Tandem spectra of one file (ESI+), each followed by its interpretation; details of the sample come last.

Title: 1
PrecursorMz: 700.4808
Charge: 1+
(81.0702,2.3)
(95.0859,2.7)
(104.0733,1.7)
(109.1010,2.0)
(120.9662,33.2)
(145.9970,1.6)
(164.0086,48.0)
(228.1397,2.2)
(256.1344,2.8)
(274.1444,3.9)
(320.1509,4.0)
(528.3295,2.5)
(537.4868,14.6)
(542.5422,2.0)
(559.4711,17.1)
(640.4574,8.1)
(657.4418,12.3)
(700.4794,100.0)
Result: Losses from the precursor: C2H4O2 to 640.4574. Small ions: 95.0859 C7H11+. Formula: undetermined. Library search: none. Retention time: 372 s.

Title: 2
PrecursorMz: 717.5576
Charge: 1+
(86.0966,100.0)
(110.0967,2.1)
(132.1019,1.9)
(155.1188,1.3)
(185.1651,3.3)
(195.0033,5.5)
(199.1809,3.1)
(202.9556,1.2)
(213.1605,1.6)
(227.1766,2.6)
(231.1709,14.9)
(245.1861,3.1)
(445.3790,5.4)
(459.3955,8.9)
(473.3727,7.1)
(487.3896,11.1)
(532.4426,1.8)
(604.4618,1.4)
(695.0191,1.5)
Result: Small ions: 86.0966 C5H12N+. Often a marker: 86.0966 (leucine or isoleucine immonium); isomers are possible. Tentative formulas, best first: C39H78N2O7P+ 0.09. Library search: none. Retention time: 357 s.

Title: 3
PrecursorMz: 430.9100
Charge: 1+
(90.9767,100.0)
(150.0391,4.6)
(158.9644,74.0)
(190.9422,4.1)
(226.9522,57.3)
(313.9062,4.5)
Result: Reads as inorganic or metal-containing ion. Retention time: 380 s.

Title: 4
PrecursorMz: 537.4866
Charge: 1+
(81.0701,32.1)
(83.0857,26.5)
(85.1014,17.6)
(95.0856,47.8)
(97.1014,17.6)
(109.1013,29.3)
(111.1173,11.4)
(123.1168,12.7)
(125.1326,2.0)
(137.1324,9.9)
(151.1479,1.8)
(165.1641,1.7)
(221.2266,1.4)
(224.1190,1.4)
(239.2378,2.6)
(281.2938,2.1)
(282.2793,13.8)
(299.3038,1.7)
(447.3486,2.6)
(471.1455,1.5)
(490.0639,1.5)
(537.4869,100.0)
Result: Tentative formulas, best first: C34H65O4+ 0.51. Under C34H65O4+: peaks explained: 239.2378 C16H31O+, 137.1324 C10H17+, 125.1326 C9H17+, 123.1168 C9H15+, 111.1173 C8H15+, 109.1013 C8H13+, 97.1014 C7H13+, 95.0856 C7H11+, 85.1014 C6H13+, 83.0857 C6H11+, 81.0701 C6H9+. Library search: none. Retention time: 342 s.

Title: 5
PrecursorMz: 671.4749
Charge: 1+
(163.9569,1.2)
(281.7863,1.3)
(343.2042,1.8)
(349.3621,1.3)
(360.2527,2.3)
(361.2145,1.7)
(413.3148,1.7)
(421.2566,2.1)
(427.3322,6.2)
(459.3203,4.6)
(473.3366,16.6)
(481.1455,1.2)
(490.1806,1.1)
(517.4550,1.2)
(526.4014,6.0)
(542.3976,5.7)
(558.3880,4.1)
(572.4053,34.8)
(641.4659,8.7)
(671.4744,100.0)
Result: Tentative composition C36H64N4NaO6+. Another ion of the same compound would help confirm this. Retention time: 342 s.
Fragment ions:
  671.4744: precursor
  421.2566: C22H38NaO6+

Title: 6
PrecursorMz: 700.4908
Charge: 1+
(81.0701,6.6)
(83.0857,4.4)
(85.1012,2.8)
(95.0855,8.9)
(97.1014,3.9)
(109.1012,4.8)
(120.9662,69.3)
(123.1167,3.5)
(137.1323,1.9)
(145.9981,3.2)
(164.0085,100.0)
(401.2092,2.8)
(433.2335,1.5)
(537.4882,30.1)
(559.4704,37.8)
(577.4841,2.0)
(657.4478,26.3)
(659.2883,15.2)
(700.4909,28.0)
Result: Tentatively the lipid PE 31:0 (C36H72NO8P, [M+Na]+). Another ion of the same compound would help confirm this. Retention time: 338 s.
Fragment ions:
  700.4909: precursor
  657.4478: C34H67NaO8P+ (loss of C2H5N)
  559.4704: C34H64NaO4+
  164.0085: C2H8NNaO4P+
  109.1012: C8H13+
  95.0855: C7H11+
  83.0857: C6H11+
  81.0701: C6H9+

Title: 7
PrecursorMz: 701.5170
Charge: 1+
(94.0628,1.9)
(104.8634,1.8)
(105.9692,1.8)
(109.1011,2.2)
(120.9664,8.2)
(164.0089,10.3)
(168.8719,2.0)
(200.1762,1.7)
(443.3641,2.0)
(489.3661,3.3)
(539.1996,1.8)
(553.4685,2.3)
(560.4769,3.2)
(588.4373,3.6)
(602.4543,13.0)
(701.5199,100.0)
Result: Tentative composition C38H70N4NaO6+. A better scan would help confirm this. Retention time: 362 s.
Fragment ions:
  701.5199: precursor
  443.3641: C28H47N2O2+
  200.1762: C10H22N3O+
  109.1011: C8H13+
  94.0628: C4H9NNa+

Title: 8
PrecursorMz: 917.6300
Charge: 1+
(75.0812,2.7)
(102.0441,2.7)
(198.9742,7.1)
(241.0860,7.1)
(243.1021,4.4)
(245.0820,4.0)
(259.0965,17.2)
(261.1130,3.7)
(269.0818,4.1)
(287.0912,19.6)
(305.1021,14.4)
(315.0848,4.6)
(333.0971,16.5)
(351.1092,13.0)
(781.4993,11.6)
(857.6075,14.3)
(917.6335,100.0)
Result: Losses from the precursor: C2H4O2 to 857.6075. Small ions: 75.0812 C4H11O+. Formula: undetermined. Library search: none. Retention time: 380 s.

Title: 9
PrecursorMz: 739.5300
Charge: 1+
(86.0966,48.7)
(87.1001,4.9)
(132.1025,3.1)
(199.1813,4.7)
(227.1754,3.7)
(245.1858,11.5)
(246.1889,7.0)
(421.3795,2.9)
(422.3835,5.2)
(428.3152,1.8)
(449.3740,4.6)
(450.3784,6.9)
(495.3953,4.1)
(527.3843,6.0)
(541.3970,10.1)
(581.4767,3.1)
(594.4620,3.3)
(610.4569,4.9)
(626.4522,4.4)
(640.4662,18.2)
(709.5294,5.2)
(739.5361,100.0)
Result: Small ions: 132.1025 C6H14NO2+, 86.0966 C5H12N+. Often a marker: 86.0966 (leucine or isoleucine immonium); isomers are possible. Formula: undetermined. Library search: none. Retention time: 363 s.

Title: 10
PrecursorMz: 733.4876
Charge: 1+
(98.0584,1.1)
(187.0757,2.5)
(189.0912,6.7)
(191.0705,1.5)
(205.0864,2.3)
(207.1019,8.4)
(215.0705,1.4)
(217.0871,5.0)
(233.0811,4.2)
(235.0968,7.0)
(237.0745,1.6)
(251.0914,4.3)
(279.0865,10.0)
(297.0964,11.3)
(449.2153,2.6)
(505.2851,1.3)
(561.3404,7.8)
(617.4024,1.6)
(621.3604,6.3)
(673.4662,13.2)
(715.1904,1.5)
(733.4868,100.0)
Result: Losses from the precursor: C2H4O2 to 673.4662. Tentative formulas, best first: C40H70NaO10+ 0.27. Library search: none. Retention time: 382 s.

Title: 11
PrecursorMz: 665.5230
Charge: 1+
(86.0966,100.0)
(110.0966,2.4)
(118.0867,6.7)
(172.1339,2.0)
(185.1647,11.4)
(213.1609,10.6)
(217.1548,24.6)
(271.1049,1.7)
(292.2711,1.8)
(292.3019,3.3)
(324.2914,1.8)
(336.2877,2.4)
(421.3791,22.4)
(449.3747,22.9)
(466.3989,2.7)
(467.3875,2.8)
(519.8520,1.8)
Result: Tentative composition C37H69N4O6+. Retention time: 356 s.
Fragment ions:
  449.3747: C27H49N2O3+
  421.3791: C26H49N2O2+
  217.1548: C10H21N2O3+
  213.1609: C11H21N2O2+
  185.1647: C10H21N2O+
  118.0867: C5H12NO2+
  86.0966: C5H12N+

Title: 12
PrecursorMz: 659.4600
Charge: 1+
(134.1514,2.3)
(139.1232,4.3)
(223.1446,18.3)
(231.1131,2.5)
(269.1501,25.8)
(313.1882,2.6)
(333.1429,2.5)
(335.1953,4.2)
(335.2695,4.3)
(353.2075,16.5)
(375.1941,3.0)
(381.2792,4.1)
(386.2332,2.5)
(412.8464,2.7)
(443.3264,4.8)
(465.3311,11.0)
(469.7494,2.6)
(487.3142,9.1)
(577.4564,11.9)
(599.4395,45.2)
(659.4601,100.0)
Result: Likely formula C36H64N2O7 ([M+Na]+, ion C36H64N2NaO7+). Retention time: 356 s.
Fragment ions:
  659.4601: precursor
  599.4395: C34H60N2NaO5+ (loss of C2H4O2)
  487.3142: C26H44N2NaO5+
  333.1429: C15H22N2NaO5+
  313.1882: C17H26N2NaO2+
  231.1131: C13H15N2O2+
  223.1446: C12H19N2O2+
  139.1232: C8H15N2+

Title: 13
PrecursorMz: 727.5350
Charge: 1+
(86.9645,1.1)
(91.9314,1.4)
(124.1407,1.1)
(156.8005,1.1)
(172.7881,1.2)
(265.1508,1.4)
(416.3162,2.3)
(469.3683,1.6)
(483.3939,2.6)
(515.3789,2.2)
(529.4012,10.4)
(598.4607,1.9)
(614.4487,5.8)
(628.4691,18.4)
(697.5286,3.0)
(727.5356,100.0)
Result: Tentative composition C40H72N4NaO6+. Retention time: 364 s.
Fragment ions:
  727.5356: precursor
  614.4487: C34H61N3NaO5+
  529.4012: C32H53N2O4+
  265.1508: C9H21N4O5+

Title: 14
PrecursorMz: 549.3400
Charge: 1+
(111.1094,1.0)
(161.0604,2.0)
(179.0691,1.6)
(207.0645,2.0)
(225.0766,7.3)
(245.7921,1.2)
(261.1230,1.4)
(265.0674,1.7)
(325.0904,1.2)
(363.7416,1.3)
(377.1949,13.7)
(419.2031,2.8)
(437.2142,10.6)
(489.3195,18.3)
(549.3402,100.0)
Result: Losses from the precursor: C2H4O2 to 489.3195. Tentative formulas, best first: C29H50NaO8+ 0.33. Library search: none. Retention time: 343 s.

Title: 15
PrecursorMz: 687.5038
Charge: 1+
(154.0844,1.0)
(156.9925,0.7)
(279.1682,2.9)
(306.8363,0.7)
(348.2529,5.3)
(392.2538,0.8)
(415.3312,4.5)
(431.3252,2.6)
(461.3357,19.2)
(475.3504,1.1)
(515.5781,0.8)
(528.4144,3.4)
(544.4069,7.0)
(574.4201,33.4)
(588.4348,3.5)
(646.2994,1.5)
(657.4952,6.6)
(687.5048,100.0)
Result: Likely formula C37H68N4O6 ([M+Na]+, ion C37H68N4NaO6+). A better scan would help confirm this. Retention time: 351 s.
Fragment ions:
  687.5048: precursor
  657.4952: C36H66N4NaO5+ (loss of CH2O)
  544.4069: C30H55N3NaO4+
  279.1682: C13H24N2NaO3+

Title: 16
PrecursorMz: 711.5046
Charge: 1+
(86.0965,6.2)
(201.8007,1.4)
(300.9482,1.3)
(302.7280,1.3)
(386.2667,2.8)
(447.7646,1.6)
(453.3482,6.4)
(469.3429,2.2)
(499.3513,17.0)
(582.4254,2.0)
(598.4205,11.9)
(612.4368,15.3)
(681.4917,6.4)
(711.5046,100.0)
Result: Losses from the precursor: CH2O to 681.4917. Small ions: 86.0965 C5H12N+. Often a marker: 86.0965 (leucine or isoleucine immonium); isomers are possible. Tentative formulas, best first: C37H73N2NaO7P+ 0.22. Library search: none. Retention time: 347 s.

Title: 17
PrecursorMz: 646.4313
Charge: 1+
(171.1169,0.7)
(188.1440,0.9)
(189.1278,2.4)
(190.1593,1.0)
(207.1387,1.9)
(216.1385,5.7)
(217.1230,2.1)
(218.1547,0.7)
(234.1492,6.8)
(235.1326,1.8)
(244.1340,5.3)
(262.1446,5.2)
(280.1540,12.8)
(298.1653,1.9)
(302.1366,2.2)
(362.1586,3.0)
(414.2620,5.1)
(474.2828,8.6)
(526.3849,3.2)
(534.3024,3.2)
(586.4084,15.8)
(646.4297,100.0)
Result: Likely formula C35H61NO8 ([M+Na]+, ion C35H61NNaO8+). Retention time: 351 s.
Fragment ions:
  646.4297: precursor
  586.4084: C33H57NNaO6+ (loss of C2H4O2)
  534.3024: C27H45NNaO8+
  474.2828: C25H41NNaO6+
  414.2620: C23H37NNaO4+
  362.1586: C17H25NNaO6+
  302.1366: C15H21NNaO4+
  298.1653: C15H24NO5+
  280.1540: C15H22NO4+
  262.1446: C15H20NO3+
  244.1340: C15H18NO2+
  235.1326: C14H19O3+
  234.1492: C14H20NO2+
  218.1547: C14H20NO+
  217.1230: C14H17O2+
  216.1385: C14H18NO+
  207.1387: C13H19O2+
  190.1593: C13H20N+
  189.1278: C13H17O+
  188.1440: C13H18N+
  171.1169: C13H15+

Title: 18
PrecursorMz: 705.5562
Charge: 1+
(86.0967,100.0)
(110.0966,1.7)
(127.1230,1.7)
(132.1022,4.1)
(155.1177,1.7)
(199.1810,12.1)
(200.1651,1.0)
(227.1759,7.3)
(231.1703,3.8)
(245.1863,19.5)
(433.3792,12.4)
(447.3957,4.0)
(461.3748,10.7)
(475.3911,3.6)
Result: Small ions: 86.0967 C5H12N+. Often a marker: 86.0967 (leucine or isoleucine immonium); isomers are possible. Tentative formulas, best first: C38H78N2O7P+ 0.28; C45H73N2O4+ 0.16. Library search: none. Retention time: 359 s.

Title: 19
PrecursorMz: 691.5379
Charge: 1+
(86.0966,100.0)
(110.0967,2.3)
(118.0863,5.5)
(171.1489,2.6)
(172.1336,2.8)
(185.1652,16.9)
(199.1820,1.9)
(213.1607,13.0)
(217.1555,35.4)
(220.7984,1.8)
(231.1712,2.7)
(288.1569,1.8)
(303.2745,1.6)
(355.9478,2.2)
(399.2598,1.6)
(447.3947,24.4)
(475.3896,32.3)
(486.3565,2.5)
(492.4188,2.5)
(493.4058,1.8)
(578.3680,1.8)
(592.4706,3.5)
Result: Tentative composition C39H71N4O6+. A better scan would help confirm this. Retention time: 358 s.
Fragment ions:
  475.3896: C29H51N2O3+
  447.3947: C28H51N2O2+
  217.1555: C10H21N2O3+
  213.1607: C11H21N2O2+
  185.1652: C10H21N2O+
  118.0863: C5H12NO2+
  86.0966: C5H12N+

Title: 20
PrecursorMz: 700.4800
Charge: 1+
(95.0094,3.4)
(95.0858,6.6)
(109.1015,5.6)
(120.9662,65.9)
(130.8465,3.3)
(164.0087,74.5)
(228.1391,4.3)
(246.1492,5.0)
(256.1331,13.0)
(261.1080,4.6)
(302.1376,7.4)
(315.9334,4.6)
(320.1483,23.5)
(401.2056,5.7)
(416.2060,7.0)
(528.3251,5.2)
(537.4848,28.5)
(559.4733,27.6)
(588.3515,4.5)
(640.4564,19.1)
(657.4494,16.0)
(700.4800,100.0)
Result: Losses from the precursor: C2H4O2 to 640.4564. Small ions: 109.1015 C8H13+, 95.0858 C7H11+. Formula: undetermined. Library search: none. Retention time: 366 s.

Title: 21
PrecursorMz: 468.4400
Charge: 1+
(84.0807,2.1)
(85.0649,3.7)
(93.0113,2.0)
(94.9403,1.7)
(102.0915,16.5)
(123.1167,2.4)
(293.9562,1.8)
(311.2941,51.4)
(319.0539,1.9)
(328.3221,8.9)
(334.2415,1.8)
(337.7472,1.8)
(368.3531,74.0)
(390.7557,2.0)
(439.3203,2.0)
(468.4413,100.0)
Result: Likely CCCCCCCCCCCCCCCCCC(=O)OCCN1C(C)(C)CC(O)CC1(C)C or a close isomer (C29H57NO3, [M+H]+). Retention time: 354 s.
Fragment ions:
  468.4413: precursor
  368.3531: C23H46NO2+
  328.3221: C20H42NO2+
  311.2941: C20H39O2+
  102.0915: C5H12NO+
  85.0649: C5H9O+
Chance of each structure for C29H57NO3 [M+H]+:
  0.70 CCCCCCCCCCCCCCCCCC(=O)OCCN1C(C)(C)CC(O)CC1(C)C
  0.30 not listed

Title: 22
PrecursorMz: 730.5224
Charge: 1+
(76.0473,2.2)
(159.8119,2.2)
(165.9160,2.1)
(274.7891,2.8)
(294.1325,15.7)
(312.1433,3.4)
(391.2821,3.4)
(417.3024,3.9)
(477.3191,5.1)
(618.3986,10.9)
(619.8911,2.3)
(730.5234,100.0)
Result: Tentative formulas, best first: C41H73NNaO8+ 0.21. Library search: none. Retention time: 385 s.

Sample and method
Organism: Bacillus subtilis
MS platform: Q Exactive
Study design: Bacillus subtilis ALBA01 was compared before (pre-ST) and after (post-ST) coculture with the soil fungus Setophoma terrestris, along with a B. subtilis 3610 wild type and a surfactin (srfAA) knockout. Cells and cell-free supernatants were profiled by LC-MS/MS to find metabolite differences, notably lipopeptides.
Run details: medium: LB
Study: Bacilus subtilis fungus interaction II
